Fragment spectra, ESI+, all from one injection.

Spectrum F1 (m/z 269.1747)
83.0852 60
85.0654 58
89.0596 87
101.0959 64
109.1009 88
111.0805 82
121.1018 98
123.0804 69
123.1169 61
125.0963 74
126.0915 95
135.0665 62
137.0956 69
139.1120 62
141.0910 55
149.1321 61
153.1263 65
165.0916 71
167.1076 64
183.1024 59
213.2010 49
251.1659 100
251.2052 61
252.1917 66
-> Best ion formula, uncertain: C15H25O4+. The spectrum may be mixed. tR 52 s. Collision energy 30.
Peak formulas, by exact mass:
m/z 165.0916 C10H13O2+
m/z 153.1263 C10H17O+
m/z 149.1321 C11H17+
m/z 141.0910 C8H13O2+
m/z 139.1120 C9H15O+
m/z 137.0956 C9H13O+
m/z 125.0963 C8H13O+
m/z 123.1169 C9H15+
m/z 123.0804 C8H11O+
m/z 121.1018 C9H13+
m/z 111.0805 C7H11O+
m/z 109.1009 C8H13+
m/z 101.0959 C6H13O+
m/z 85.0654 C5H9O+
m/z 83.0852 C6H11+

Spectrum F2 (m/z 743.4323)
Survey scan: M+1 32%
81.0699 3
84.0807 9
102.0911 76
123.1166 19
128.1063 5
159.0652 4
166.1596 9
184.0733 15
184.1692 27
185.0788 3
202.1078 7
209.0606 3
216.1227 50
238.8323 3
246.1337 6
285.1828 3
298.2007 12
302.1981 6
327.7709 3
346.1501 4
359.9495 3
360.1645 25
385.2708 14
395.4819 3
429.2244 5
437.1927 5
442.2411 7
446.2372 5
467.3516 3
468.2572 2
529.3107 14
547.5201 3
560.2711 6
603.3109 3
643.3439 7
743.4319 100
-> Fragments with one fitting formula: 159.0652 C7H11O4+, 128.1063 C7H14NO+, 123.1166 C9H15+, 102.0911 C5H12NO+, 84.0807 C5H10N+. tR 52 s. Collision energy 30.

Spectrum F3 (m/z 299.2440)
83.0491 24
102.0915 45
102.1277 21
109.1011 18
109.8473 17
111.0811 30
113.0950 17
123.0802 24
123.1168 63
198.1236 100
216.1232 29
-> Formula candidates: C15H31N4O2+ (score 0.61, explains 76%). If right, neutral C15H30N4O2, [M+H]+. Assuming C15H31N4O2+: fragment formulas: 198.1236 C9H16N3O2+, 123.1168 C9H15+, 123.0802 C8H11O+, 113.0950 C7H13O+, 111.0811 C7H11O+, 109.1011 C8H13+, 102.1277 C6H16N+, 102.0915 C5H12NO+, 83.0491 C5H7O+. The spectrum may be mixed. tR 52 s. Collision energy 30.

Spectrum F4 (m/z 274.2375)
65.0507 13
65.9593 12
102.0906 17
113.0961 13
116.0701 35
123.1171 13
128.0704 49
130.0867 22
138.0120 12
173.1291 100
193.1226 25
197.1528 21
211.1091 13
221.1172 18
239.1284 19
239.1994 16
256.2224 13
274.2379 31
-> Best ion formula, uncertain: C15H32NO3+. This scan alone may not settle the call. The spectrum may be mixed. tR 52 s. Collision energy 30.

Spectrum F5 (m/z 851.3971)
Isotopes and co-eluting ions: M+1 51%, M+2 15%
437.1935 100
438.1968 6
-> Best ion formula, uncertain: C48H60NaO12+. tR 53 s. Collision energy 30.
Peak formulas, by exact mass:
m/z 437.1935 C24H30NaO6+

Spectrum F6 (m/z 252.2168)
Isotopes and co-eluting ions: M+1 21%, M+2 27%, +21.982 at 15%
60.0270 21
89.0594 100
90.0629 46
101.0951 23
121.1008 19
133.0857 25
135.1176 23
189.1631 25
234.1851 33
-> No annotation. tR 52 s. Collision energy 30.

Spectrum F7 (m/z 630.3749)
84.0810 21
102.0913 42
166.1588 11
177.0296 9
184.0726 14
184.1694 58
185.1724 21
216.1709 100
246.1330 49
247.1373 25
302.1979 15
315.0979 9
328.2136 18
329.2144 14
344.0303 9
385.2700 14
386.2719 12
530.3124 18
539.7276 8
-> Fragments with one fitting formula: 166.1588 C11H20N+, 102.0913 C5H12NO+, 84.0810 C5H10N+. The spectrum may be mixed. tR 51 s. Collision energy 30.

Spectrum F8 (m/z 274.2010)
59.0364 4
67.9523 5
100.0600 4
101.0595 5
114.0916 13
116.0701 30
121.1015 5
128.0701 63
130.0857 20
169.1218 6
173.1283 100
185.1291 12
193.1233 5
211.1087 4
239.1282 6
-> Best ion formula, uncertain: C14H28NO4+. This scan alone may not settle the call. The spectrum may be mixed. tR 51 s. Collision energy 30.
Peak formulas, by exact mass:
m/z 169.1218 C10H17O2+
m/z 130.0857 C6H12NO2+
m/z 128.0701 C6H10NO2+
m/z 121.1015 C9H13+
m/z 116.0701 C5H10NO2+
m/z 114.0916 C6H12NO+
m/z 101.0595 C5H9O2+

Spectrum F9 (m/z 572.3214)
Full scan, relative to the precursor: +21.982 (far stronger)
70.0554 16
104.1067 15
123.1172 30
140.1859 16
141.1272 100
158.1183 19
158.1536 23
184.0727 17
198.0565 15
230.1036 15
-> Fragments with one fitting formula: 158.1536 C9H20NO+, 141.1272 C9H17O+, 104.1067 C5H14NO+. tR 51 s. Collision energy 30.

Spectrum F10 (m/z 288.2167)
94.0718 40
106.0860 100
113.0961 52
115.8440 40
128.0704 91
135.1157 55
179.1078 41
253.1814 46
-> Best ion formula, uncertain: C15H30NO4+. The spectrum may be mixed. tR 52 s. Collision energy 30.
Peak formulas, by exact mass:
m/z 135.1157 C10H15+
m/z 128.0704 C6H10NO2+
m/z 113.0961 C7H13O+
m/z 106.0860 C4H12NO2+

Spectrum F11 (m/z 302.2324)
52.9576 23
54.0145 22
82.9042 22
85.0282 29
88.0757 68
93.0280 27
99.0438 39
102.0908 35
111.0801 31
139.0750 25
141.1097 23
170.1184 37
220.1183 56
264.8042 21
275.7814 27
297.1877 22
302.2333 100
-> Best ion formula, uncertain: C16H32NO4+. This scan alone may not settle the call. The spectrum may be mixed. tR 53 s. Collision energy 30.

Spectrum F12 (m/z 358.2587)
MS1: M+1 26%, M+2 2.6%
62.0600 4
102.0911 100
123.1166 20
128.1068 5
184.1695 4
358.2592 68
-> Best ion formula, uncertain: C19H36NO5+. tR 52 s. Collision energy 30.
Peak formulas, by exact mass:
m/z 358.2592 C19H36NO5+ (precursor)
m/z 184.1695 C11H22NO+
m/z 128.1068 C7H14NO+
m/z 123.1166 C9H15+
m/z 102.0911 C5H12NO+
Candidates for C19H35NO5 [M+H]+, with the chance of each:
12% CCCCOC(=O)CCC(=O)OC1CC(C)(C)N(CCO)C(C)(C)C1 (in silico)
88% something else

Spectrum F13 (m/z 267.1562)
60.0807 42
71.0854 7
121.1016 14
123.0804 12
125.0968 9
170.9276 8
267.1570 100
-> Fragments with one fitting formula: 71.0854 C5H11+, 60.0807 C3H10N+. The spectrum may be mixed. tR 52 s. Collision energy 30.

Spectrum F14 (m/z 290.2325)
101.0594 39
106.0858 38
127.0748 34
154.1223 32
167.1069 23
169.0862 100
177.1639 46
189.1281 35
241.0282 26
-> Best ion formula, uncertain: C15H32NO4+. This ion alone may not settle the call. The spectrum may be mixed. tR 52 s. Collision energy 30.
Peak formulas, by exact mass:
m/z 177.1639 C13H21+
m/z 154.1223 C9H16NO+
m/z 127.0748 C7H11O2+
m/z 106.0858 C4H12NO2+
m/z 101.0594 C5H9O2+

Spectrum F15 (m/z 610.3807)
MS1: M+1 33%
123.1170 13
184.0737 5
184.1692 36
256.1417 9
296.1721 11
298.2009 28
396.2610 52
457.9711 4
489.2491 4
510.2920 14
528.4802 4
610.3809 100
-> Fragments with one fitting formula: 123.1170 C9H15+. tR 52 s. Collision energy 30.

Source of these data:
MS platform: Thermo Orbitrap ID-X Tribrid
This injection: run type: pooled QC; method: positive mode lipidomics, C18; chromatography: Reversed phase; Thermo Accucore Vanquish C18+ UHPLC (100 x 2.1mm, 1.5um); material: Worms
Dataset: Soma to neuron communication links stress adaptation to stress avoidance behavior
